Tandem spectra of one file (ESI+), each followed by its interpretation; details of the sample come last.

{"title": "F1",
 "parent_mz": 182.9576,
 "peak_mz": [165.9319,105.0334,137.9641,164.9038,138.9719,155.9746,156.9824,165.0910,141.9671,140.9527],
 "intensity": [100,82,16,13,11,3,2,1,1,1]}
Likely inorganic or metal-containing ion. RT 7.0 min.

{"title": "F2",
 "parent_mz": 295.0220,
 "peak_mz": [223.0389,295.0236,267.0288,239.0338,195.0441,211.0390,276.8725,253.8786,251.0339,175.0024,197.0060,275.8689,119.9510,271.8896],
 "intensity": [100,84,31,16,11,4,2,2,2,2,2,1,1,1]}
C16H7O6+; most likely C16H6O6 as [M+H]+. No structure assigned. RT 6.7 min.
Possible structures for C16H6O6 [M+H]+ (probability): 0.07 BPDA, O=C1OC(=O)c2cc(-c3ccc4c(c3)C(=O)OC4=O)ccc21; 0.04 8-phenylfuro[3,4-f][2]benzofuran-1,3,5,7-tetrone, O=c1oc(=O)c2c(-c3ccccc3)c3c(=O)oc(=O)c3cc12; 0.04 O=C1OC(=O)c2cccc3c2c(=O)oc(=O)c2c1cccc23; 0.04 4-phenylfuro[3,4-e][2]benzofuran-1,3,6,8-tetrone, O=c1oc(=O)c2c1cc(-c1ccccc1)c1c(=O)oc(=O)c12; 0.81 something else
Assigned peaks: 195.0441 C13H7O2+ (loss of C3O4); 295.0236 C16H7O6+ (precursor)

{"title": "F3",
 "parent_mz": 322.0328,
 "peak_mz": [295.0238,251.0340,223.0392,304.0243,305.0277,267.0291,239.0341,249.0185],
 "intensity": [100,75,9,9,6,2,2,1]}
Precursor loses HCN to 295.0238. Formula candidates: C9H12N3O8S+, score 0.36. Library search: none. RT 5.6 min.

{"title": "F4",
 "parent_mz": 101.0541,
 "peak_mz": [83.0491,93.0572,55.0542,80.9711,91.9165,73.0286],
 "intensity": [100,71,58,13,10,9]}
No confident formula. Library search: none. RT 6.0 min.

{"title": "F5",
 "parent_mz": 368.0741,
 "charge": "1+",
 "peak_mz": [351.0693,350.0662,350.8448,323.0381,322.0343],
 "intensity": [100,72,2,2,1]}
Formula candidates: C13H19ClNO9+, score 0.21. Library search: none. RT 5.9 min.

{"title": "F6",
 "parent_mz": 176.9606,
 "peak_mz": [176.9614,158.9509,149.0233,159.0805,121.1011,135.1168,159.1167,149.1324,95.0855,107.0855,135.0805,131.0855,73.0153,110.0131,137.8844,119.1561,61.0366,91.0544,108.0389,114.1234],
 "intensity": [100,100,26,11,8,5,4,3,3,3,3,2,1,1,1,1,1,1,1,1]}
Precursor loses H2O to 158.9509. Formula candidates: C5H3Cl2N2O+, score 0.10. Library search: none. RT 5.8 min.

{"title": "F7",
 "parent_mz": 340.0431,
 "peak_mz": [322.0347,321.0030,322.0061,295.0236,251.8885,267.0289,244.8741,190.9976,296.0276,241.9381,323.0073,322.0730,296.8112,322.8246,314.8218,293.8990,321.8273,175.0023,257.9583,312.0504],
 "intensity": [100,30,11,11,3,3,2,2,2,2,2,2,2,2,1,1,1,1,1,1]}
Precursor loses CH3NO to 295.0236. Formula candidates: C17H10NO7+, score 0.39; C9H16N3O7P2+, score 0.14. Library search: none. RT 6.5 min.

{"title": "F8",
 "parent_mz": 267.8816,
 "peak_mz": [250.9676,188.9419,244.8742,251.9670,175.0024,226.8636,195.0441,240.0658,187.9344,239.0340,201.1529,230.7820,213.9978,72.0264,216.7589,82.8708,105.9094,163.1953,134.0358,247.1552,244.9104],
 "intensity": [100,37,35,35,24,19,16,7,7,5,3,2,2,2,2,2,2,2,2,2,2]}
Likely inorganic or metal-containing ion. RT 6.1 min.

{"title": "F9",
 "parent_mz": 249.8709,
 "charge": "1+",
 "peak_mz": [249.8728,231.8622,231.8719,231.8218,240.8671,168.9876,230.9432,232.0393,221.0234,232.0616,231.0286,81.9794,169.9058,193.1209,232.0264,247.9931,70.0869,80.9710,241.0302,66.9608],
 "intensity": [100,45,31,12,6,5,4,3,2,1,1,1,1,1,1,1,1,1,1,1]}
Likely inorganic or metal-containing ion. RT 6.1 min.

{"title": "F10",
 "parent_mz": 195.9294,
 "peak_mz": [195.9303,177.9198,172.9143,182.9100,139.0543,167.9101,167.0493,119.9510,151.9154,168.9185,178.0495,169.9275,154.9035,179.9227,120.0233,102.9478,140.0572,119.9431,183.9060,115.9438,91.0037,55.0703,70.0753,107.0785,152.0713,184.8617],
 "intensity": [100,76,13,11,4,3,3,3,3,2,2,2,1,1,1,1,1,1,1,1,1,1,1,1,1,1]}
Likely inorganic or metal-containing ion. RT 6.8 min.

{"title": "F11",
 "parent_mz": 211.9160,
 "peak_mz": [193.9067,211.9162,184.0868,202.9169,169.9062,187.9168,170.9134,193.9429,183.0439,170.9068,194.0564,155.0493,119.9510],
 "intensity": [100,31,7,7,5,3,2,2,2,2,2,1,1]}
Likely inorganic or metal-containing ion. RT 5.7 min.

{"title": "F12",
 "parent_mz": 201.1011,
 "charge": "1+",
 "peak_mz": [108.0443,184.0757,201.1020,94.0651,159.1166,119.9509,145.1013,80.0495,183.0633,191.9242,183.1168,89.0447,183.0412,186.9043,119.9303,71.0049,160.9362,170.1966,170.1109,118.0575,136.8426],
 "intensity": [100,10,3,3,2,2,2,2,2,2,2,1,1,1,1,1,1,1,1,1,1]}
C12H13N2O+; most likely C12H12N2O as [M+H]+. No structure assigned. Class: Benzene and substituted derivatives. RT 6.4 min.
Possible structures for C12H12N2O [M+H]+ (probability): 0.12 4,4`-Oxydianiline, Nc1ccc(Oc2ccc(N)cc2)cc1; 0.88 something else
Assigned peaks: 108.0443 C6H6NO+ (loss of C6H7N); 184.0757 C12H10NO+ (loss of NH3); 201.1020 C12H13N2O+ (precursor)

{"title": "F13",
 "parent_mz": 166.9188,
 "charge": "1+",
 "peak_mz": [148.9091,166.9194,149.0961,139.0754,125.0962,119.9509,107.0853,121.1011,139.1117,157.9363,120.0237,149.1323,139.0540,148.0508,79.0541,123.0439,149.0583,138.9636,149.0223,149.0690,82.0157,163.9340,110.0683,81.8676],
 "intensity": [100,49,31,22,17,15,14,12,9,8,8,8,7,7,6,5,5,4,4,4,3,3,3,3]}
Precursor loses H2O to 148.9091. No confident formula. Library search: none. RT 6.8 min.

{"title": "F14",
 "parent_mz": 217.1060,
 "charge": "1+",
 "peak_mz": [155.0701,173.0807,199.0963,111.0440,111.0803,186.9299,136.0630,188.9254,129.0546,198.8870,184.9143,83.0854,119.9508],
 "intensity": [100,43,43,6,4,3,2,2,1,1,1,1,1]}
Best ion formula, uncertain: C10H17O5+. The call may need more than this one scan. RT 6.9 min.
Possible structures (probability): 0.09 bis(2-hydroxyethyl) hexanedioate, O=C(CCCCC(=O)OCCO)OCCO as [M+H-H2O]+; 0.09 Lactone G (AA-DEG), O=C1CCCCC(=O)OCCOCCO1 as [M+H]+; 0.06 6-[2-(2-hydroxyethoxy)ethoxy]-6-oxohexanoic acid, O=C(O)CCCCC(=O)OCCOCCO as [M+H-H2O]+; 0.76 something else
Assigned peaks: 111.0440 C6H7O2+; 155.0701 C8H11O3+ (loss of C2H6O2); 173.0807 C8H13O4+ (loss of C2H4O); 199.0963 C10H15O4+ (loss of H2O)

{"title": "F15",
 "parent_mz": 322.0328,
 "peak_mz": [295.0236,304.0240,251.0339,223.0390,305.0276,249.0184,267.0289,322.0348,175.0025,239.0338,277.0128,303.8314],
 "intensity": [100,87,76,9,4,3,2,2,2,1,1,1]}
Precursor loses H2O to 304.0240, HCN to 295.0236. Formula candidates: C9H12N3O8S+, score 0.37. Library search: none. RT 6.7 min.

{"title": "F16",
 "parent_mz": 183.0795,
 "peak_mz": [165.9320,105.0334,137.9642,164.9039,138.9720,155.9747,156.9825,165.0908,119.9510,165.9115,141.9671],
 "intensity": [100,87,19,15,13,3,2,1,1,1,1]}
The ion is C13H11O+. Some main peaks are unassigned, so the spectrum may be mixed. RT 7.1 min.

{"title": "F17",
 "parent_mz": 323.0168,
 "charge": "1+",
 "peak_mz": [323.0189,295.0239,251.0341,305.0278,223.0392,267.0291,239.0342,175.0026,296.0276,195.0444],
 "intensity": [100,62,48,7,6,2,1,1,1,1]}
Formula candidates: C11H8N4O6P+, score 0.10. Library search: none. RT 6.7 min.

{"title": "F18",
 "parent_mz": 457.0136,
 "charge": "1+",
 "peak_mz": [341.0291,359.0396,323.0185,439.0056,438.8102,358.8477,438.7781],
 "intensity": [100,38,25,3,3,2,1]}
Formula candidates: C15H15NaO13P+, score 0.09. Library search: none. RT 6.4 min.

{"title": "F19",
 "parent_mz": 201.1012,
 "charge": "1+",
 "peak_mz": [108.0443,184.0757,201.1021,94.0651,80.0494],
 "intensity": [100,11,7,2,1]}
[M+H]+ of C12H12N2O; a weak lead is 4,4`-Oxydianiline, Nc1ccc(Oc2ccc(N)cc2)cc1 or something close to it. Class: Benzene and substituted derivatives. RT 5.9 min.
Possible structures for C12H12N2O [M+H]+ (probability): 0.30 4,4`-Oxydianiline, Nc1ccc(Oc2ccc(N)cc2)cc1; 0.70 something else
Assigned peaks: 108.0443 C6H6NO+ (loss of C6H7N); 184.0757 C12H10NO+ (loss of NH3); 201.1021 C12H13N2O+ (precursor)

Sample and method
Source given for the study: environmental samples
Instrument: LTQ Orbitrap Velos Pro
Sample: treatment: DBNPA biocide; microcosm type: biotic; time: day 21; setting: Laurel stream; material: stream water; health: hydraulic fracturing impacted
Project: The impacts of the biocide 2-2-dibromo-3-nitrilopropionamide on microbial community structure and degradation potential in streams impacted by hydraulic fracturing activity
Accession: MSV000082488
